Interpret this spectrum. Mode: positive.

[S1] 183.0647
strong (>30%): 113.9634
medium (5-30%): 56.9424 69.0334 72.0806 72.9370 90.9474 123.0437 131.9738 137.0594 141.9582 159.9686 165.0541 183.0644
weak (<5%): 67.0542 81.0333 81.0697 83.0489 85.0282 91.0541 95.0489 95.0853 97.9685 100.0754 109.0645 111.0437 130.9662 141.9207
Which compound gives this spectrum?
Ion formula probably C9H11O4+. Some main peaks are unassigned, so the spectrum may be mixed. tR 1.9 min.

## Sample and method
Sample origin: Mus musculus
Acquired on: Q Exactive
This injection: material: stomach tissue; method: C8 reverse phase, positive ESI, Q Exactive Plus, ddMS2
Dataset: Mice GIMap Stomach Positive
